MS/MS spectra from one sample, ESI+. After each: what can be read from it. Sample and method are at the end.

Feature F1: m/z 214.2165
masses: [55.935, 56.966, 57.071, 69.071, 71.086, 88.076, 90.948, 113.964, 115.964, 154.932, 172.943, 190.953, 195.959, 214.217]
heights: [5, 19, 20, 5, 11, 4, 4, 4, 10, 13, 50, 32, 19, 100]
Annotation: Ion formula C13H28NO+; adduct and structure open. This scan alone may not settle the call. Eluted at 1.6 min.

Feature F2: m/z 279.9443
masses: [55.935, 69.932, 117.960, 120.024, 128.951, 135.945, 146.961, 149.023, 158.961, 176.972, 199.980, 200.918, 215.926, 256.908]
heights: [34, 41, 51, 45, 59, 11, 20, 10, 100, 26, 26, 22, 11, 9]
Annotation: Likely inorganic or metal-containing ion. Confidence 0.80. Eluted at 1.6 min.

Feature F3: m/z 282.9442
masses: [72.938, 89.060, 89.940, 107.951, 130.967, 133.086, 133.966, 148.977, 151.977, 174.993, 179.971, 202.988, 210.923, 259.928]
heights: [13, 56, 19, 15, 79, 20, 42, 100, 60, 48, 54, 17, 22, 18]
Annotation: Likely inorganic or metal-containing ion. Confidence 0.80. Eluted at 1.6 min.

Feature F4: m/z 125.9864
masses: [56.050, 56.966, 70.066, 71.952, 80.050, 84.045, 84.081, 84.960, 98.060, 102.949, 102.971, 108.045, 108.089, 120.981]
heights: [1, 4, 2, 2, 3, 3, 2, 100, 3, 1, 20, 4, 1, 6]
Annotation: Probably not a sample metabolite as such: calcium adduct ion, CaC3H4NO2+. Confidence 0.65. Eluted at 1.7 min.

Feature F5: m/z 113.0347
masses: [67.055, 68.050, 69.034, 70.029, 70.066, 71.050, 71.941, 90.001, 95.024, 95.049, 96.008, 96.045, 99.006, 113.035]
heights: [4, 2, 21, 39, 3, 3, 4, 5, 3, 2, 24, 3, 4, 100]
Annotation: Fragment formulas: 96.008 C4H2NO2+, 70.029 C3H4NO+. Likely Uracil, O=c1cc[nH]c(=O)[nH]1 (C4H4N2O2, [M+H]+). Class: Diazines. Confidence 0.79. Eluted at 2.0 min.
Candidates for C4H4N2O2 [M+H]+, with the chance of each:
- Uracil, O=c1cc[nH]c(=O)[nH]1 (0.79)
- not listed (0.21)

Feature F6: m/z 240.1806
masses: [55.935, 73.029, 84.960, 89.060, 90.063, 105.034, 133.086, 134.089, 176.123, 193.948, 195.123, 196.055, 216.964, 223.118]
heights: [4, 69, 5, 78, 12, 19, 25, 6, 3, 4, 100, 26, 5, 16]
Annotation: Fragments: 195.123 C8H19O5+, 89.060 C4H9O2+, 73.029 C3H5O2+. [M+NH4]+ of C10H22O5; best candidate, uncertain: 3,6,9,12-Tetraoxatetradecan-1-ol, CCOCCOCCOCCOCCO. Class: Organooxygen compounds. Confidence 0.66. Eluted at 2.3 min.
Candidates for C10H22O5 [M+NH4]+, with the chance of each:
- 3,6,9,12-Tetraoxatetradecan-1-ol, CCOCCOCCOCCOCCO (0.66)
- not listed (0.34)

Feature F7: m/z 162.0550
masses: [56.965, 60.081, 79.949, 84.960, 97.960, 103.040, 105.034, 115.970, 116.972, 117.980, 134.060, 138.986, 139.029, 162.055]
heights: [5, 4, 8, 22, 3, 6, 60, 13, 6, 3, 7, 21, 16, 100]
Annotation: Fragment formulas: 134.060 C8H8NO+, 105.034 C7H5O+. Ion C9H8NO2+, likely [M+H]+ of C9H7NO2; structure open. Eluted at 2.3 min.

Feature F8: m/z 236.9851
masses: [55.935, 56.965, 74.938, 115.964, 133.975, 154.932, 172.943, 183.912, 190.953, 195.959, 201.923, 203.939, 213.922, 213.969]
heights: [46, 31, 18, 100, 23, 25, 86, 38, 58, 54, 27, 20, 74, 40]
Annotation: Likely inorganic or metal-containing ion. Confidence 0.80. Eluted at 2.3 min.

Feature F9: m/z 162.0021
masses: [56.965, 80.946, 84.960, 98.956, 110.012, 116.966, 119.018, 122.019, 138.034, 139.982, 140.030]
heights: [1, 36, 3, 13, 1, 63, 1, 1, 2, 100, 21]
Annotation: Likely inorganic or metal-containing ion. Confidence 0.80. Eluted at 2.5 min.

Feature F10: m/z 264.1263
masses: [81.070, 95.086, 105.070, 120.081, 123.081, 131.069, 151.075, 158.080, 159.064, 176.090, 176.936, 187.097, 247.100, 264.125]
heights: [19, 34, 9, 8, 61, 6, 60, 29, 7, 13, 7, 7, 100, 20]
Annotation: Fragment formulas: 247.100 C11H19O4S+, 123.081 C8H11O+. Tentative composition C11H22NO4S+. Confidence 0.76. Eluted at 2.7 min.

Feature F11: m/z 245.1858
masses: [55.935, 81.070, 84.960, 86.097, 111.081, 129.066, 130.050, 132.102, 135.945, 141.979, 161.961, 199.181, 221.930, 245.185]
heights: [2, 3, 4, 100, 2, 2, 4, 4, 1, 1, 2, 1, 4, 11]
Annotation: Peaks explained: 132.102 C6H14NO2+, 86.097 C5H12N+. Tentatively Leucylleucine, CC(C)CC(N)C(=O)NC(CC(C)C)C(=O)O or a related isomer (C12H24N2O3, [M+H]+). Class: Carboxylic acids and derivatives. Confidence 0.66. Eluted at 2.8 min.
Candidates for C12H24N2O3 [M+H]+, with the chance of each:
- Leucylleucine, CC(C)CC(N)C(=O)NC(CC(C)C)C(=O)O (0.10)
- Isoleucylisoleucine, CCC(C)C(N)C(=O)NC(C(=O)O)C(C)CC (0.05)
- H-Leu-Ile-OH, CCC(C)C(NC(=O)C(N)CC(C)C)C(=O)O (0.04)
- not listed (0.81)

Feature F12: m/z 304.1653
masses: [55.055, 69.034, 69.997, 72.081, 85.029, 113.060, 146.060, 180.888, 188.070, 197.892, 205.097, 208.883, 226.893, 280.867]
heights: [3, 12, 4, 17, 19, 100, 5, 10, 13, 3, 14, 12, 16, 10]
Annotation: Assigned ions: 205.097 C11H13N2O2+, 113.060 C6H9O2+, 85.029 C4H5O2+, 72.081 C4H10N+. Tentatively Val-trp, CC(C)C(N)C(=O)NC(Cc1c[nH]c2ccccc12)C(=O)O or a related isomer (C16H21N3O3, [M+H]+). Confidence 0.64. Eluted at 2.8 min.
Candidates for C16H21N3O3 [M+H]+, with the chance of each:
- Val-trp, CC(C)C(N)C(=O)NC(Cc1c[nH]c2ccccc12)C(=O)O (0.37)
- 2-(2-aminopentanoylamino)-3-(1H-indol-3-yl)propanoic acid, CCCC(N)C(=O)NC(Cc1c[nH]c2ccccc12)C(=O)O (0.07)
- not listed (0.56)

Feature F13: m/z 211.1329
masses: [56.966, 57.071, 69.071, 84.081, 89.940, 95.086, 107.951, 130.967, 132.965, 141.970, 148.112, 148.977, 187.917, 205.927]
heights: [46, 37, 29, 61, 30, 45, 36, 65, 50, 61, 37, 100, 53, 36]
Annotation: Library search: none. No formula scored well. Low-mass fragments fit 95.086 C7H11+, 69.071 C5H9+, 57.071 C4H9+. Eluted at 3.0 min.

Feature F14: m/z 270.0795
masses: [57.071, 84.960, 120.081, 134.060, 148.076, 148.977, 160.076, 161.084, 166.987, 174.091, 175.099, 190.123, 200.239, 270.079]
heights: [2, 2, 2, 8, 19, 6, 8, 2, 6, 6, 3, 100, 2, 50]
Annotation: Fragments: 190.123 C12H16NO+, 160.076 C10H10NO+, 148.076 C9H10NO+, 134.060 C8H8NO+. Tentative composition C12H16NO4S+. Confidence 0.65. Eluted at 3.3 min.
Candidates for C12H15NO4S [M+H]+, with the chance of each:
- CC1=CC(C)(C)Nc2ccc(OS(=O)(=O)O)cc21 (in silico) (0.13)
- not listed (0.87)

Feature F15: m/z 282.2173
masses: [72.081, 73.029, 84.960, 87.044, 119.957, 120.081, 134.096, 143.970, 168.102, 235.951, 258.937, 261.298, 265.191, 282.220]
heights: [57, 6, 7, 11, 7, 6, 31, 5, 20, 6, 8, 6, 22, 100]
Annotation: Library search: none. No formula scored well. Precursor loses NH3 to 265.191. Low-mass fragments fit 134.096 C9H12N+, 120.081 C8H10N+, 87.044 C4H7O2+, 73.029 C3H5O2+, 72.081 C4H10N+. Eluted at 3.7 min.

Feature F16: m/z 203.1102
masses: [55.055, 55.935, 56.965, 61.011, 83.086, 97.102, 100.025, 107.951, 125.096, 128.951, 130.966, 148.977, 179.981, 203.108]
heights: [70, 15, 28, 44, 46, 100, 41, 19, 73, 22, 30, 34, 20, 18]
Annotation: Main product ions: 125.096 C8H13O+, 97.102 C7H13+, 83.086 C6H11+, 55.055 C4H7+. Tentative composition C10H19O2S+. Confidence 0.56. Eluted at 3.7 min.

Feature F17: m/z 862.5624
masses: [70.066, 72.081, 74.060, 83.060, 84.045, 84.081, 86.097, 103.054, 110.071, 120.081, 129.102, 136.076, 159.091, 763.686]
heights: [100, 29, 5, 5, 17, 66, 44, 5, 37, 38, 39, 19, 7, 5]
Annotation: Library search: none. No formula scored well. Low-mass fragments fit 159.091 C10H11N2+, 120.081 C8H10N+, 110.071 C5H8N3+, 86.097 C5H12N+, 84.081 C5H10N+, 84.045 C4H6NO+, 72.081 C4H10N+, 70.066 C4H8N+. Often a marker: 120.081 (phenylalanine immonium), 110.071 (histidine immonium), 86.097 (leucine or isoleucine immonium); isomers are possible. Eluted at 4.5 min.

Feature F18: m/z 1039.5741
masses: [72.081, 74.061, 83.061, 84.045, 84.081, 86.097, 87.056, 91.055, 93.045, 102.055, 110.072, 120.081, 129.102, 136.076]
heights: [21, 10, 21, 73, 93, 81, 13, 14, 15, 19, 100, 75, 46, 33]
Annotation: Tentative composition C49H76N13O12+. What was isolated is the M+1 isotope of that ion. Confidence 0.62. Eluted at 4.5 min.

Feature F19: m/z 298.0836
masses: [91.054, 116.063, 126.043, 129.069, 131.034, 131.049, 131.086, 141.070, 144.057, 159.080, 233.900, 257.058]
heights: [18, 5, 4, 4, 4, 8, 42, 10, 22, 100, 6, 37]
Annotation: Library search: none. Ranked ion formulas (unconfirmed): C13H17NO5P+ 0.11. Low-mass fragments fit 141.070 C11H9+, 131.086 C10H11+, 91.054 C7H7+. Often a marker: 91.054 (benzyl or tropylium); isomers are possible. Eluted at 4.7 min.

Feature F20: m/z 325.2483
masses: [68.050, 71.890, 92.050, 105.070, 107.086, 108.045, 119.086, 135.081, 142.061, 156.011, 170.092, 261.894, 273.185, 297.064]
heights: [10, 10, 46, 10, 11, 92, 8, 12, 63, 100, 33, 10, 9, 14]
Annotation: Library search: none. No formula scored well. Low-mass fragments fit 119.086 C9H11+, 108.045 C6H6NO+, 107.086 C8H11+, 105.070 C8H9+, 92.050 C6H6N+, 68.050 C4H6N+. Eluted at 4.8 min.

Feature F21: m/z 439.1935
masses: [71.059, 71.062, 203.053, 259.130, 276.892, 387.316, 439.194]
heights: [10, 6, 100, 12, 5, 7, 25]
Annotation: Peaks explained: 259.130 C14H20NaO3+, 203.053 C6H12NaO6+. Tentative composition C20H32NaO9+. Confidence 0.80. Eluted at 4.8 min.

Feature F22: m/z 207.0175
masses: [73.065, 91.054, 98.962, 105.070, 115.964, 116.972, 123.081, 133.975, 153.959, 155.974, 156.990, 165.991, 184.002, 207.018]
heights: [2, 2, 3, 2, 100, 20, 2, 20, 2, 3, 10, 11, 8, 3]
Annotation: Likely inorganic or metal-containing ion. Confidence 0.80. Eluted at 4.8 min.

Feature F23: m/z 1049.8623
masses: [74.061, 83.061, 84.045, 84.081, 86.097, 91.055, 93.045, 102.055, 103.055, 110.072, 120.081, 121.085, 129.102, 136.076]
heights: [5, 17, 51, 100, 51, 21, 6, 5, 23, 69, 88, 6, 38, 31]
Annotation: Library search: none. No formula scored well. Low-mass fragments fit 136.076 C8H10NO+, 129.102 C6H13N2O+, 120.081 C8H10N+, 110.072 C5H8N3+, 103.055 C8H7+, 86.097 C5H12N+, 84.081 C5H10N+, 84.045 C4H6NO+. Often a marker: 136.076 (tyrosine immonium), 120.081 (phenylalanine immonium), 110.072 (histidine immonium); isomers are possible. Eluted at 4.9 min.

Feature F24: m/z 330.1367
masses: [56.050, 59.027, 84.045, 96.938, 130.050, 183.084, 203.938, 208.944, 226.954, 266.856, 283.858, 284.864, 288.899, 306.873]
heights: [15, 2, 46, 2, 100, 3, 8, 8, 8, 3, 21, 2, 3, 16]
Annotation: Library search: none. Ranked ion formulas (unconfirmed): C15H24NO5S+ 0.39. Low-mass fragments fit 130.050 C5H8NO3+, 84.045 C4H6NO+, 56.050 C3H6N+. Often a marker: 84.045 (glutamate or glutamine fragment); isomers are possible. Eluted at 4.9 min.

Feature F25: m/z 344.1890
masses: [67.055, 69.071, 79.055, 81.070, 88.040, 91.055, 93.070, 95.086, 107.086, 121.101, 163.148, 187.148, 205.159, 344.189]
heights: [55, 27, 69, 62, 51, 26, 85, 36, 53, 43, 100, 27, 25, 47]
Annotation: Main product ions: 163.148 C12H19+, 93.070 C7H9+, 79.055 C6H7+. Ion C17H30NO4S+, likely [M+H]+ of C17H29NO4S; structure open. Confidence 0.72. Eluted at 5.1 min.

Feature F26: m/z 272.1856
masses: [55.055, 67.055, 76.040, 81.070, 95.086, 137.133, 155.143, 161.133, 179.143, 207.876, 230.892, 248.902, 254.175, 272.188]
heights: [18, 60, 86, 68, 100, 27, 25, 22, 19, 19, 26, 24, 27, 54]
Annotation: Main product ions: 95.086 C7H11+, 76.040 C2H6NO2+. Tentatively the lipid FA 12:1;O amide of glycine (C14H25NO4, [M+H]+). Confidence 0.64. Eluted at 5.2 min.

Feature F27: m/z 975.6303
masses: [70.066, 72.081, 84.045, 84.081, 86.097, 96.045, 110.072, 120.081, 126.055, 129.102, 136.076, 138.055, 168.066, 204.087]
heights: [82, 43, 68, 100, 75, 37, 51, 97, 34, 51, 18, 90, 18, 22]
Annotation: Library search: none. No formula scored well. Low-mass fragments fit 129.102 C6H13N2O+, 120.081 C8H10N+, 110.072 C5H8N3+, 86.097 C5H12N+, 84.081 C5H10N+, 84.045 C4H6NO+, 72.081 C4H10N+, 70.066 C4H8N+. Often a marker: 120.081 (phenylalanine immonium), 110.072 (histidine immonium), 86.097 (leucine or isoleucine immonium); isomers are possible. Eluted at 5.2 min.

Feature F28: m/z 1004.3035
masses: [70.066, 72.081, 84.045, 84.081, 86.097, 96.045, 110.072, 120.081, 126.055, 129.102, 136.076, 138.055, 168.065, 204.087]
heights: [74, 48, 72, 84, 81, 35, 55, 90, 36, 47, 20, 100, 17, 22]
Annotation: Fragment formulas: 138.055 C7H8NO2+, 120.081 C8H10N+, 84.081 C5H10N+. Tentative composition C46H54NO24+. Confidence 0.52. Eluted at 5.2 min.

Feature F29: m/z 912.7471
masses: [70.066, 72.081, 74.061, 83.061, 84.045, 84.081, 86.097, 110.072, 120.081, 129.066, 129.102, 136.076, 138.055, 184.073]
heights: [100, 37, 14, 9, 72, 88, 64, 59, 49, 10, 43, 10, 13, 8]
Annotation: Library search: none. No formula scored well. Low-mass fragments fit 120.081 C8H10N+, 110.072 C5H8N3+, 86.097 C5H12N+, 84.081 C5H10N+, 84.045 C4H6NO+, 74.061 C3H8NO+, 72.081 C4H10N+, 70.066 C4H8N+. Often a marker: 120.081 (phenylalanine immonium), 110.072 (histidine immonium), 84.081 (lysine or pipecolate immonium); isomers are possible. Eluted at 5.4 min.

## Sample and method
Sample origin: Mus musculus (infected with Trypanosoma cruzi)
Instrument: Q Exactive
Health: acute Chagas disease
Latitude and longitude as deposited: 35.19 N, 97.44 W
Treatment: vehicle
Method: polar C18, positive mode, Q Exactive
Extract: methanol (100%)
Material: blood plasma
Project: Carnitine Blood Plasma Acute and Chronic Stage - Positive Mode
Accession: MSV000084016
